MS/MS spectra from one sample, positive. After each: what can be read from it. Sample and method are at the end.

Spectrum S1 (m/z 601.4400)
81.070 9 <C6H9+>
83.086 6 <C6H11+>
95.085 10 <C7H11+>
97.101 5 <C7H13+>
109.101 6 <C8H13+>
110.071 4
121.101 6
135.119 5
268.263 7
286.273 11
289.177 47 <C16H26NaO3+>
290.180 10
291.192 7 <C16H28NaO3+>
293.208 14 <C16H30NaO3+>
311.263 4
313.279 6
319.225 4
349.235 5 <C19H34NaO4+>
373.236 4 <C21H34NaO4+>
375.250 24 <C21H36NaO4+>
376.255 7
601.442 100 <C35H62NaO6+ (precursor)>
Annotation: Likely formula C35H62O6 ([M+Na]+, ion C35H62NaO6+). A better scan would help confirm this. RT = 8.9 min

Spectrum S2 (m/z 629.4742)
79.055 14 <C6H7+>
81.071 32 <C6H9+>
83.086 28 <C6H11+>
95.085 31 <C7H11+>
97.102 19 <C7H13+>
109.102 17
121.101 19
135.118 17
236.240 18
254.248 33
264.273 19
282.278 29
291.193 41 <C16H28NaO3+>
293.208 25 <C16H30NaO3+>
317.215 14
319.224 100 <C18H32NaO3+>
320.228 22
345.241 41
375.250 26 <C21H36NaO4+>
610.578 41
611.581 35
612.611 17
Annotation: Best ion formula, uncertain: C37H66NaO6+. RT = 9.0 min.
Candidates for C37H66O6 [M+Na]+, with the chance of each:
  7% Reticulatacin-10-one, CCCCCCCCCCCCC(O)C1CCC(C(O)CCCCCCC(=O)CCCCCCCC2=CC(C)OC2=O)O1
  4% Asiminenin A, CCCCCCCCCCC=CCCC(O)C1CCC(C(O)CCCCCCCCCCC(O)CC2=CC(C)OC2=O)O1
  89% not listed

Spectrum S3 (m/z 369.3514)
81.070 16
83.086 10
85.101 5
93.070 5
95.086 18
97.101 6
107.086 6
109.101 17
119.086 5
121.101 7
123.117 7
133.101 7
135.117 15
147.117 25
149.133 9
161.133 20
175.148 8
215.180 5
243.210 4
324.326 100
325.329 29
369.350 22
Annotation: Composition C27H45+; not identified further. A better scan would help confirm this. RT = 9.0 min

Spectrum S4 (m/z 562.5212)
81.070 18 <C6H9+>
83.086 10 <C6H11+>
93.070 7 <C7H9+>
95.086 19 <C7H11+>
97.101 11 <C7H13+>
109.101 10 <C8H13+>
121.101 9
123.117 6
135.117 8
149.133 5 <C11H17+>
262.253 19 <C18H32N+>
263.240 17
280.263 100 <C18H34NO+>
281.267 23
282.279 5 <C18H36NO+>
298.273 25 <C18H36NO2+>
299.277 5
306.278 7 <C20H36NO+>
324.289 18 <C20H38NO2+>
447.347 6
544.516 10
545.518 6
Annotation: Best ion formula, uncertain: C36H68NO3+. RT = 9.1 min

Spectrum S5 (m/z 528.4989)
81.070 15 <C6H9+>
83.086 9 <C6H11+>
95.086 18 <C7H11+>
97.101 7 <C7H13+>
109.101 11 <C8H13+>
228.232 13 <C14H30NO+>
236.237 20 <C16H30N+>
250.253 15 <C17H32N+>
254.248 20 <C16H32NO+>
256.264 9 <C16H34NO+>
264.268 31 <C18H34N+>
265.276 8
268.263 19 <C17H34NO+>
272.258 15 <C16H34NO2+>
282.279 38 <C18H36NO+>
283.282 7
286.274 14 <C17H36NO2+>
300.289 27 <C18H38NO2+>
318.300 10 <C18H40NO3+>
492.477 14 <C32H62NO2+ (loss of 2 H2O)>
510.488 100 <C32H64NO3+ (loss of H2O)>
511.491 45
Annotation: A weak lead: Cer 32:0;O3, C32H65NO4, [M+H]+. RT = 9.0 min

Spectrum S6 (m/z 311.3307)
81.070 25 <C6H9+>
83.086 77 <C6H11+>
85.101 43 <C6H13+>
93.070 8
95.086 31 <C7H11+>
97.065 7
97.101 84 <C7H13+>
98.105 9
103.075 9
107.085 8
109.101 16 <C8H13+>
111.080 6
111.117 40 <C8H15+>
121.101 12
123.117 9
125.132 10 <C9H17+>
135.117 13
137.133 6 <C10H17+>
149.132 10
270.243 7
271.263 100
272.267 12
Annotation: Best ion formula, uncertain: C21H43O+. A better scan would help confirm this. RT = 8.9 min

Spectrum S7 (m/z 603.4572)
81.070 65 <C6H9+>
83.086 33 <C6H11+>
95.086 59 <C7H11+>
97.102 26 <C7H13+>
107.087 22
109.102 29
110.072 21
121.101 37
123.118 25
135.117 32
236.241 20
268.267 27
285.248 24
286.273 37
291.192 74 <C16H28NaO3+>
293.208 95 <C16H30NaO3+>
319.224 100 <C18H32NaO3+>
320.233 21
333.208 22
349.240 29
375.251 37 <C21H36NaO4+>
586.570 26
Annotation: Best ion formula, uncertain: C35H64NaO6+. RT = 9.0 min

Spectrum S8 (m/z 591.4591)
81.070 9 <C6H9+>
83.086 5 <C6H11+>
93.071 4 <C7H9+>
95.085 9 <C7H11+>
97.102 3 <C7H13+>
107.086 4 <C8H11+>
109.101 6 <C8H13+>
119.087 4
121.103 5
123.118 3
135.119 4
147.119 3
279.197 4
293.208 18 <C16H30NaO3+>
294.216 4
299.262 4
307.224 8 <C17H32NaO3+>
310.309 13
338.348 3
349.242 3
447.355 3
591.460 100 <C34H64NaO6+ (precursor)>
Annotation: Best ion formula, uncertain: C34H64NaO6+. RT = 9.1 min

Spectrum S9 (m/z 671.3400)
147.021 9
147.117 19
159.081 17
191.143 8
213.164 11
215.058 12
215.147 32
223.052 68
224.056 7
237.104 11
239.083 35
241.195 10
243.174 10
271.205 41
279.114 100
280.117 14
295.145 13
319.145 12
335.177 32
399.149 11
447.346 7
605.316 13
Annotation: By mass alone: 147.117 C11H15+. RT = 9.1 min

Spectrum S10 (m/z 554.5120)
81.070 18 <C6H9+>
83.086 11 <C6H11+>
85.101 9 <C6H13+>
93.070 5 <C7H9+>
95.086 24 <C7H11+>
97.101 8 <C7H13+>
109.101 15 <C8H13+>
123.117 7
252.269 6 <C17H34N+>
256.263 13 <C16H34NO+>
262.253 21 <C18H32N+>
263.241 15
264.272 11
280.263 100 <C18H34NO+>
281.267 23
298.274 28 <C18H36NO2+>
299.288 6
313.273 8 <C19H37O3+>
447.347 7
518.494 10 <C34H64NO2+ (loss of 2 H2O)>
536.518 7
537.507 7
Annotation: Likely formula C34H67NO4 ([M+H]+, ion C34H68NO4+). RT = 9.0 min

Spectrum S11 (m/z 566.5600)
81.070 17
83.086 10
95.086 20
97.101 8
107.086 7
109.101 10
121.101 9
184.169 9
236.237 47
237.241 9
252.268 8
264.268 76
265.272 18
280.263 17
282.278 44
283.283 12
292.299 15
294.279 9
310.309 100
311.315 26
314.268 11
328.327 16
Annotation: By mass alone: 109.101 C8H13+, 107.086 C8H11+, 97.101 C7H13+, 95.086 C7H11+, 83.086 C6H11+, 81.070 C6H9+. RT = 8.9 min

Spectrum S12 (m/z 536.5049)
81.070 14 <C6H9+>
83.086 8 <C6H11+>
85.101 6 <C6H13+>
95.086 17 <C7H11+>
97.101 7 <C7H13+>
109.101 9 <C8H13+>
121.101 6
123.117 6
256.263 6 <C16H34NO+>
262.253 19 <C18H32N+>
263.240 11
264.272 11
280.263 80 <C18H34NO+>
281.269 14
281.299 31
282.278 100 <C18H36NO+>
283.284 11
284.258 5 <C17H34NO2+>
298.273 27 <C18H36NO2+>
299.305 27
447.346 6
518.498 8
Annotation: Likely formula C34H65NO3 ([M+H]+, ion C34H66NO3+). RT = 9.0 min.
Candidates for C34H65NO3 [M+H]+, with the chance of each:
  13% CCCCCCCCCCCCCC=CC(O)C(C=O)NC(=O)CCCCCCCCCCCCCCC
  87% not listed

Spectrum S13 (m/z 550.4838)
81.070 26 <C6H9+>
83.086 17 <C6H11+>
85.102 7 <C6H13+>
93.071 11
95.086 28 <C7H11+>
97.101 15 <C7H13+>
107.086 10 <C8H11+>
109.101 21 <C8H13+>
111.117 8 <C8H15+>
119.087 7
121.101 18
123.117 11
133.103 7
135.117 12
149.135 6
264.268 14 <C18H34N+>
280.268 6
282.283 7
447.355 7
532.474 21
533.479 13
550.484 100 <C32H65NNaO4+ (precursor)>
Annotation: A weak lead: Cer 32:0;O3, C32H65NO4, [M+Na]+. This ion alone may not settle the call. RT = 9.0 min

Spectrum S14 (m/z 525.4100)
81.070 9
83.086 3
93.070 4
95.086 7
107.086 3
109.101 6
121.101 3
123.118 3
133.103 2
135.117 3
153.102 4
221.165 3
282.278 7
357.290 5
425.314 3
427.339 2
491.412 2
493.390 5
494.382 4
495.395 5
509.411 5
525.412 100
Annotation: By mass alone: 109.101 C8H13+, 107.086 C8H11+, 95.086 C7H11+, 93.070 C7H9+, 83.086 C6H11+, 81.070 C6H9+. RT = 8.9 min

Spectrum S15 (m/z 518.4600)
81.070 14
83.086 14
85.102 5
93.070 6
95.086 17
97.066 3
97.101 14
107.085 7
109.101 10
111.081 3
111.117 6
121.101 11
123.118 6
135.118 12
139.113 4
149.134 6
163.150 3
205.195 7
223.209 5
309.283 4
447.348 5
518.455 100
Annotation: By mass alone: 111.117 C8H15+, 111.081 C7H11O+, 109.101 C8H13+, 107.085 C8H11+, 97.101 C7H13+, 97.066 C6H9O+, 95.086 C7H11+, 93.070 C7H9+, 85.102 C6H13+, 83.086 C6H11+, 81.070 C6H9+. RT = 9.1 min

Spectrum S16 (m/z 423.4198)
81.070 51 <C6H9+>
83.086 41 <C6H11+>
85.101 38 <C6H13+>
93.070 22 <C7H9+>
95.086 61 <C7H11+>
97.101 44 <C7H13+>
107.086 37 <C8H11+>
109.101 53 <C8H13+>
111.080 21 <C7H11O+>
111.117 28 <C8H15+>
121.101 50
123.117 25
125.096 29 <C8H13O+>
135.117 68
139.112 31 <C9H15O+>
149.132 40 <C11H17+>
153.127 26 <C10H17O+>
191.179 100 <C14H23+>
209.190 89 <C14H25O+>
219.211 32 <C16H27+>
227.200 28 <C14H27O2+>
237.221 28 <C16H29O+>
Annotation: Likely formula C28H54O2 ([M+H]+, ion C28H55O2+). RT = 9.1 min.
Candidates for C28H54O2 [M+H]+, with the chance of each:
  30% tetradecyl (Z)-tetradec-9-enoate, CCCCC=CCCCCCCCC(=O)OCCCCCCCCCCCCCC
  7% 11-methyltridecyl (Z)-tetradec-9-enoate, CCCCC=CCCCCCCCC(=O)OCCCCCCCCCCC(C)CC
  4% lauryl palmitoleate, CCCCCCC=CCCCCCCCC(=O)OCCCCCCCCCCCC
  59% not listed

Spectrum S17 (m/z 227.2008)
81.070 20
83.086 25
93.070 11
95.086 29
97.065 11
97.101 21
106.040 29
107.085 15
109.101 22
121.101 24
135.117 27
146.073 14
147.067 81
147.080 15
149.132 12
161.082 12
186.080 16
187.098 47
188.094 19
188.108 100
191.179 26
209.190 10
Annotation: Composition C14H27O2+; not identified further. Much of the strong signal is not assigned to this ion. RT = 9.0 min

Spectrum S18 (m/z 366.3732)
81.070 41 <C6H9+>
83.086 63 <C6H11+>
85.101 21 <C6H13+>
93.070 13 <C7H9+>
95.086 47 <C7H11+>
97.065 14 <C6H9O+>
97.101 69 <C7H13+>
100.076 18 <C5H10NO+>
107.086 15 <C8H11+>
109.101 30 <C8H13+>
111.080 18 <C7H11O+>
111.117 34 <C8H15+>
114.091 21 <C6H12NO+>
121.101 25
123.117 16
128.107 15 <C7H14NO+>
135.117 31
149.133 23 <C11H17+>
331.336 31 <C24H43+ (loss of H2O + NH3)>
349.347 45 <C24H45O+ (loss of NH3)>
350.350 16
366.373 100 <C24H48NO+ (precursor)>
Annotation: Likely formula C24H47NO ([M+H]+, ion C24H48NO+). Class: Fatty Acyls. RT = 9.0 min

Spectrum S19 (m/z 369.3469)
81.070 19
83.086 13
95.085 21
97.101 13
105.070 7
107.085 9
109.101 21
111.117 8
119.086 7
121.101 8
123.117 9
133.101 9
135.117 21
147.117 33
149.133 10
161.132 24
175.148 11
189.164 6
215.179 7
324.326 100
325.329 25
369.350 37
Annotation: Losses from the precursor: CH3NO to 324.326. By mass alone: 161.132 C12H17+, 149.133 C11H17+, 147.117 C11H15+, 133.101 C10H13+, 119.086 C9H11+, 111.117 C8H15+, 109.101 C8H13+, 107.085 C8H11+, 105.070 C8H9+, 97.101 C7H13+, 95.085 C7H11+, 83.086 C6H11+, 81.070 C6H9+. Ranked ion formulas (unconfirmed): C22H45N2O2+ (90% of fragment height). RT = 9.1 min

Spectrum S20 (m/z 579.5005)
81.070 6 <C6H9+>
83.086 4 <C6H11+>
85.101 2 <C6H13+>
93.071 2 <C7H9+>
95.086 7 <C7H11+>
97.101 4 <C7H13+>
107.086 2 <C8H11+>
109.101 4 <C8H13+>
111.117 2 <C8H15+>
121.101 3
123.117 2
135.117 2
262.253 2
280.263 5
313.279 2
327.229 9
327.294 2
367.357 34 <C24H47O2+>
368.361 21
369.364 3
447.348 2
579.498 100 <C36H67O5+ (precursor)>
Annotation: Best ion formula, uncertain: C36H67O5+. RT = 9.1 min

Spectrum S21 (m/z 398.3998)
81.070 21 <C6H9+>
83.086 17 <C6H11+>
85.101 23 <C6H13+>
95.086 29 <C7H11+>
97.101 14 <C7H13+>
101.061 11 <C5H9O2+>
107.087 9
109.101 15 <C8H13+>
111.045 8
111.081 12 <C7H11O+>
121.102 6
123.118 9
129.056 9
133.102 4
145.122 54 <C8H17O2+>
146.127 10
147.065 13
147.118 7
380.388 27 <C25H50NO+ (loss of H2O)>
381.372 41 <C25H49O2+ (loss of NH3)>
382.383 14
398.399 100 <C25H52NO2+ (precursor)>
Annotation: [M+H]+ of C25H51NO2; a weak lead is Tricosanoyl Ethanolamide, CCCCCCCCCCCCCCCCCCCCCCC(=O)NCCO or something close to it. RT = 8.9 min

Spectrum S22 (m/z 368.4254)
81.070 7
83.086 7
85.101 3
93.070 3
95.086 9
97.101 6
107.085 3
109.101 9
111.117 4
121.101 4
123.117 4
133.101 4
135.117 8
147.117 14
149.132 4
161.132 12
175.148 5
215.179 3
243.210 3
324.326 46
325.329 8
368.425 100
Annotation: By mass alone: 161.132 C12H17+, 149.132 C11H17+, 147.117 C11H15+, 133.101 C10H13+, 111.117 C8H15+, 109.101 C8H13+, 107.085 C8H11+, 97.101 C7H13+, 95.086 C7H11+, 93.070 C7H9+, 85.101 C6H13+, 83.086 C6H11+, 81.070 C6H9+. RT = 9.1 min

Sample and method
Organisms in the study include: Homo sapiens, Propionibacterium acnes
Instrument: Q Exactive
Preparation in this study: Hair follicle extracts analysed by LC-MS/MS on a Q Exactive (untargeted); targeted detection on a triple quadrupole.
Data set: hair follicles propimycin detection
Repository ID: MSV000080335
